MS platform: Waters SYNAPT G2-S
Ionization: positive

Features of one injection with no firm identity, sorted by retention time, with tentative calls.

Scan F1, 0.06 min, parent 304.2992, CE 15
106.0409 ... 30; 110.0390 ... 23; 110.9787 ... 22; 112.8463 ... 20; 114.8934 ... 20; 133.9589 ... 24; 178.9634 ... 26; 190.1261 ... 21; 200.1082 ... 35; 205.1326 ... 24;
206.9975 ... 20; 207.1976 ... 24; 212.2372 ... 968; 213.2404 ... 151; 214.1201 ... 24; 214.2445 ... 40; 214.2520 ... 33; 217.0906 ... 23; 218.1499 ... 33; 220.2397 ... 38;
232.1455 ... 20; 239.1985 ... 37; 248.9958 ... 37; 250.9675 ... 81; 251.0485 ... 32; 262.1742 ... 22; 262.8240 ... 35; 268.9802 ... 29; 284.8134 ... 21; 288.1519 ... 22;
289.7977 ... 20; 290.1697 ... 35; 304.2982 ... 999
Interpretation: Formula candidates: C21H38N+ (score 0.12, explains 21%).

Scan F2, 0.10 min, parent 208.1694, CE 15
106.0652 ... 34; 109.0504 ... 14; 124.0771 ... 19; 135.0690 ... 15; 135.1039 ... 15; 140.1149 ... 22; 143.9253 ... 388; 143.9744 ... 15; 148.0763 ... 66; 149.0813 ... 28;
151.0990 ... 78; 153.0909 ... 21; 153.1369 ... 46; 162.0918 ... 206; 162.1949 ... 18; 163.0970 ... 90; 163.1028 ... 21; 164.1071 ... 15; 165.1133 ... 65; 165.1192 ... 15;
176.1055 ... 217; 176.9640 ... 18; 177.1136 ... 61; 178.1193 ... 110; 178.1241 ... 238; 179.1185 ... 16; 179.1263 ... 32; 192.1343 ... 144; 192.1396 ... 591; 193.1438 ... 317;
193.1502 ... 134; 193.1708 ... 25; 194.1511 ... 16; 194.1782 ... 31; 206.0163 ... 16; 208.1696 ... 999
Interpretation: Ion formula probably C13H22NO+. Another ion of the same compound would help confirm this.

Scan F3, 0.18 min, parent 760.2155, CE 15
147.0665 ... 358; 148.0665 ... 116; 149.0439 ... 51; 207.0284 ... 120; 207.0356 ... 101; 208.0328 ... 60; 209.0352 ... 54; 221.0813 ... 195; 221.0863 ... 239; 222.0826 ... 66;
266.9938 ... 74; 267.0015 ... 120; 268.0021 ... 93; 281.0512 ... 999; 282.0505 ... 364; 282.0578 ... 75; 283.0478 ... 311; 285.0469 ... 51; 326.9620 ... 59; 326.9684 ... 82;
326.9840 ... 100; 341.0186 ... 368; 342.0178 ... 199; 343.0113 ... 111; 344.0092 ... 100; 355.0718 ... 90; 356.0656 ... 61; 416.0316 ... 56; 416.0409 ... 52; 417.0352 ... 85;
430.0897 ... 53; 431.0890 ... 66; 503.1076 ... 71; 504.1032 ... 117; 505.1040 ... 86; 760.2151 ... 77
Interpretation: Likely siloxane background ion.

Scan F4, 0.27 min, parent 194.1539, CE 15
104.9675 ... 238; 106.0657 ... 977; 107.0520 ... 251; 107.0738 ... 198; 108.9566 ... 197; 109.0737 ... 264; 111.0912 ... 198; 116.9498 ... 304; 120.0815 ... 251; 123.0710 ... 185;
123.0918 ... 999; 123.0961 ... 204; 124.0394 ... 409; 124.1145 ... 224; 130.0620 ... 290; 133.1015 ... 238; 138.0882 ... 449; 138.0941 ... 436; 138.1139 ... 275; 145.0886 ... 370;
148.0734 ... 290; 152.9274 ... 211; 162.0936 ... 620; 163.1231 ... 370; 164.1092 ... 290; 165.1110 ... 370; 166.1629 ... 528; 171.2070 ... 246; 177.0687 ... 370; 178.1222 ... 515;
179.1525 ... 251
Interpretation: Ion formula probably C12H20NO+. A better scan would help confirm this. Much of the strong signal is not assigned to this ion.

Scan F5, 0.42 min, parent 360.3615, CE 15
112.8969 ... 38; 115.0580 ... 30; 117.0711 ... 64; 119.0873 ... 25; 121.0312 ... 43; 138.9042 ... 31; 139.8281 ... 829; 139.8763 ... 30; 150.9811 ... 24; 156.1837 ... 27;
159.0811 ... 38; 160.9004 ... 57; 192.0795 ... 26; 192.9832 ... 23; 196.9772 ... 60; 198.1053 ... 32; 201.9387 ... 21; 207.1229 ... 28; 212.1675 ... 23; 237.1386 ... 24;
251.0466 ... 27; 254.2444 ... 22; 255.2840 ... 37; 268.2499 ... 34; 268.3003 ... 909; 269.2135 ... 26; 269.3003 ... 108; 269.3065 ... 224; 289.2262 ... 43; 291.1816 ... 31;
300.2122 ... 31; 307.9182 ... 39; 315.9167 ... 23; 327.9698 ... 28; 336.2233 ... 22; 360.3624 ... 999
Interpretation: Tentatively Cetalkonium, CCCCCCCCCCCCCCCC[N+](C)(C)Cc1ccccc1 or a related isomer (C25H46N, [M]+).

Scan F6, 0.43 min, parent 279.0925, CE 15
103.0559 ... 23; 128.0620 ... 48; 170.0305 ... 20; 171.0336 ... 75; 173.0510 ... 160; 173.8624 ... 22; 174.0562 ... 23; 183.0373 ... 68; 201.0467 ... 999 = C12H10OP+; 202.0548 ... 78;
218.1881 ... 21; 226.1407 ... 22; 233.1571 ... 20; 248.9890 ... 29; 256.2591 ... 25; 265.0175 ... 32; 279.0925 ... 411 = C18H16OP+ (precursor)
Interpretation: Tentatively Triphenylphosphine oxide, O=P(c1ccccc1)(c1ccccc1)c1ccccc1 (C18H15OP, [M+H]+). A better scan would help confirm this.
Ranked candidates for C18H15OP [M+H]+: Triphenylphosphine oxide, O=P(c1ccccc1)(c1ccccc1)c1ccccc1, p=0.58; other, p=0.42

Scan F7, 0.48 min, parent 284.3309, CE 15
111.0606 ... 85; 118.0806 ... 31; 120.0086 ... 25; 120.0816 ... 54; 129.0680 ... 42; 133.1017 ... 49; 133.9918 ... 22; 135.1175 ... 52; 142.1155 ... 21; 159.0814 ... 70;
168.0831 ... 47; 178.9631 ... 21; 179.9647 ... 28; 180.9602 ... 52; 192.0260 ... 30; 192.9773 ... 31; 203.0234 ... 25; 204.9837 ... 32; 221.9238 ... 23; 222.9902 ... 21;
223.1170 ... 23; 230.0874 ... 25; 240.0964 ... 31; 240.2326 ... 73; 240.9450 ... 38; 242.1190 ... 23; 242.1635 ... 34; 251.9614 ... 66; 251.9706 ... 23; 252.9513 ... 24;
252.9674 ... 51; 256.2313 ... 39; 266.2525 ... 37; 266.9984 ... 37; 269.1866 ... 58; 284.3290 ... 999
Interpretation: No annotation.

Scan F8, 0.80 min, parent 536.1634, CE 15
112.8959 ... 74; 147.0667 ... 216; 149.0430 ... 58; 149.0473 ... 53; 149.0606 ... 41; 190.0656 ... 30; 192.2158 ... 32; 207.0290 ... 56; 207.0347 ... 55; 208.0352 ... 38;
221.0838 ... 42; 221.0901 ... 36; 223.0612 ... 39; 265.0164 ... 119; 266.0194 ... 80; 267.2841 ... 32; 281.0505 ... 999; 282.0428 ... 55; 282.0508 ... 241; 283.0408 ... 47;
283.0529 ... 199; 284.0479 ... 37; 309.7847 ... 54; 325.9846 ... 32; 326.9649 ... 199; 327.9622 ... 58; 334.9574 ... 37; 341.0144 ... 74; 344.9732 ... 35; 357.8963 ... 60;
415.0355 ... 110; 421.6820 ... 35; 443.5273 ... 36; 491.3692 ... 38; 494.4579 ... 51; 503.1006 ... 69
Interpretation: Likely siloxane background ion.

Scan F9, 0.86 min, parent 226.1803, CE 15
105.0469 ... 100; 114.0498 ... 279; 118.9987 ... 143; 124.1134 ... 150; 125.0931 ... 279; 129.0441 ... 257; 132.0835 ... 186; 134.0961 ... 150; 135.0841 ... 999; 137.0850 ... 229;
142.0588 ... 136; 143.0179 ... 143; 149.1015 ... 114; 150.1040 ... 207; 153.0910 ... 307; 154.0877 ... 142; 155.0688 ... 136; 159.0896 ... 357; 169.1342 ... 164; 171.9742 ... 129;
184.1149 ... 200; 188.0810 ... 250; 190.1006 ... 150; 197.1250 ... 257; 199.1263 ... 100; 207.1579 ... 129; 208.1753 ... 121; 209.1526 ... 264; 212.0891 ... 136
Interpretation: Ion formula probably C13H24NO2+. A better scan would help confirm this. Much of the strong signal is not assigned to this ion.

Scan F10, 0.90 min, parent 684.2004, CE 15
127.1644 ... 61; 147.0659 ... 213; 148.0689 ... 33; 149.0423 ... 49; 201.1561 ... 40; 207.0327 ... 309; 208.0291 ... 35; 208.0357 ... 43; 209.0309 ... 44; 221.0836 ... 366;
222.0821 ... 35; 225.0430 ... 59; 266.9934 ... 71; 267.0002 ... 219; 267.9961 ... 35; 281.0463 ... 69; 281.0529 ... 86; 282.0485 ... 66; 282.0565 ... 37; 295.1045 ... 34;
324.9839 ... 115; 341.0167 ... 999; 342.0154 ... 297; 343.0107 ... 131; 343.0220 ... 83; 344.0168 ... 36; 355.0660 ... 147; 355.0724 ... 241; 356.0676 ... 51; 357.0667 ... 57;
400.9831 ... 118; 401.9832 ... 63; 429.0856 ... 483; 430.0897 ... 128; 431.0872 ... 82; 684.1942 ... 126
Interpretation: Likely siloxane background ion.

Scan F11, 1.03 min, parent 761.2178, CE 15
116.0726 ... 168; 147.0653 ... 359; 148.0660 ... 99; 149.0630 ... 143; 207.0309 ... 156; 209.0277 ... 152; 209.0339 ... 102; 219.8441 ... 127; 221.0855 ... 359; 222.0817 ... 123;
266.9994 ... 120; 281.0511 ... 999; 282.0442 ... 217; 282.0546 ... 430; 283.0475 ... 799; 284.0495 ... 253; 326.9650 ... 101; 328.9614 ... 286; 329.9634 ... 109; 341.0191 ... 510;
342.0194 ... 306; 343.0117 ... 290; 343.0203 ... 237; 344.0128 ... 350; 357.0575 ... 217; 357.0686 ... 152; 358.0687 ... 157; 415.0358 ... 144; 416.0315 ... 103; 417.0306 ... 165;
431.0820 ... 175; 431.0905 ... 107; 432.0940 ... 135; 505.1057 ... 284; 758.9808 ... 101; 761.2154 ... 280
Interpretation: Likely siloxane background ion. A better scan would help confirm this.

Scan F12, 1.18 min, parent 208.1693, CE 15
105.0717 ... 24; 123.0667 ... 23; 135.0680 ... 24; 136.0757 ... 88 = C8H10NO+; 138.0933 ... 21; 139.0993 ... 37; 140.0603 ... 36; 148.0752 ... 66; 151.1232 ... 46; 162.0913 ... 185;
163.1001 ... 32; 165.1116 ... 28; 165.1158 ... 63; 165.1980 ... 22; 176.1065 ... 119; 176.1113 ... 30; 177.1145 ... 135; 178.1226 ... 475 = C11H16NO+; 179.1251 ... 48; 181.9513 ... 23;
192.0737 ... 20; 192.1386 ... 999 = C12H18NO+; 193.1380 ... 70; 193.1468 ... 287 = C12H19NO+•; 193.1709 ... 67; 193.1933 ... 20; 194.1414 ... 28; 194.1526 ... 151; 194.1784 ... 21; 208.1697 ... 813 = C13H22NO+ (precursor)
Interpretation: Ion formula probably C13H22NO+.
Ranked candidates for C13H21NO [M+H]+: CC(C)(C)c1ccc(O)c(C(C)(C)C)n1 (in silico), p=0.13; other, p=0.87

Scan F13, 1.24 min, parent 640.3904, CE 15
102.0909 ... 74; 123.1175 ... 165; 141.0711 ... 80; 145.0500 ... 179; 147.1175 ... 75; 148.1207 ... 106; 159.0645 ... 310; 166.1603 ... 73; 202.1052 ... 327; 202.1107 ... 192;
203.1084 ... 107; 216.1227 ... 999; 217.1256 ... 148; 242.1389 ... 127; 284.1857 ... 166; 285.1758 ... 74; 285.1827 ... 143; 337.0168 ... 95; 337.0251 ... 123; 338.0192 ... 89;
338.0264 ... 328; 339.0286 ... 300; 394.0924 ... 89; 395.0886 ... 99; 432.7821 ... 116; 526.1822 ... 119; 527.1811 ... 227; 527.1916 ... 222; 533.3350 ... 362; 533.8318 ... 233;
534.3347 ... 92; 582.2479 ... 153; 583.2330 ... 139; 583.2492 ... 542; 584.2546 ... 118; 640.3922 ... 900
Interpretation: Fragments with one fitting formula: 147.1175 C11H15+, 145.0500 C6H9O4+, 123.1175 C9H15+.

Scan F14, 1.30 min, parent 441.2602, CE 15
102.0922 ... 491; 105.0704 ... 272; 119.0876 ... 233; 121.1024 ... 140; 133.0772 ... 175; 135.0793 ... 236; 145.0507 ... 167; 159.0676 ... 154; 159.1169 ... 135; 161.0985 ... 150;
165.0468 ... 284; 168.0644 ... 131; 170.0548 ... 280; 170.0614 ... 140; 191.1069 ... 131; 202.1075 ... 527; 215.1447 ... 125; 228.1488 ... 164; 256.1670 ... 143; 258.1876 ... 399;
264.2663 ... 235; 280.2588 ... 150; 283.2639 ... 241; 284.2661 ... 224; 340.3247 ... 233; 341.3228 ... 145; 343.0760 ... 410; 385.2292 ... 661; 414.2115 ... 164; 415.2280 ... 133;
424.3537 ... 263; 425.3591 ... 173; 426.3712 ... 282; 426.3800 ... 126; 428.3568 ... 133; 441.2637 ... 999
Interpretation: Fragments with one fitting formula: 159.1169 C12H15+, 105.0704 C8H9+, 102.0922 C5H12NO+.

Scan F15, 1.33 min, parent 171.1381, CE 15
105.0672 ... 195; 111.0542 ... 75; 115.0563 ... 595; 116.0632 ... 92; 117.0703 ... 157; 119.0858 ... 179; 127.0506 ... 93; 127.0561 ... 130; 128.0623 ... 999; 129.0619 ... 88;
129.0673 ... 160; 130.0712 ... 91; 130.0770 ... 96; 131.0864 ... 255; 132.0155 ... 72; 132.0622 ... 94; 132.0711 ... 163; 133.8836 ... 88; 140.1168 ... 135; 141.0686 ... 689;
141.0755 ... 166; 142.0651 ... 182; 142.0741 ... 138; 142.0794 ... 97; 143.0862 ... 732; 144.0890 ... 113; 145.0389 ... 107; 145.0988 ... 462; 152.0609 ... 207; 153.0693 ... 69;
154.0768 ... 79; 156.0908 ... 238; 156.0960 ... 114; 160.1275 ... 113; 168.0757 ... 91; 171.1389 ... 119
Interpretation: Ion formula probably C10H19O2+. A better scan would help confirm this. Much of the strong signal is not assigned to this ion.

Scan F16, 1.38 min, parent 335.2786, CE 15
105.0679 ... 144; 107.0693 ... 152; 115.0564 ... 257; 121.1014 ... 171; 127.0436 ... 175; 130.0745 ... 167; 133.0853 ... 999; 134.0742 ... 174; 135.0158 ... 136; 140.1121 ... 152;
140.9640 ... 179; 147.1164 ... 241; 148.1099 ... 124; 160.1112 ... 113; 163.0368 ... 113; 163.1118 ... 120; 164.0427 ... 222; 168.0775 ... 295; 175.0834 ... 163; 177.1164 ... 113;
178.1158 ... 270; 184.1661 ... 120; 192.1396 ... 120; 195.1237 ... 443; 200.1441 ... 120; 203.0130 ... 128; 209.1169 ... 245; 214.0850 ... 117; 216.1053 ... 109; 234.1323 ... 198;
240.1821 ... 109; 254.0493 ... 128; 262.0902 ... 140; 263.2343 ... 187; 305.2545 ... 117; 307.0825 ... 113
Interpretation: Ion formula probably C18H39O5+. This spectrum alone may not be enough to confirm it. Much of the strong signal is not assigned to this ion.
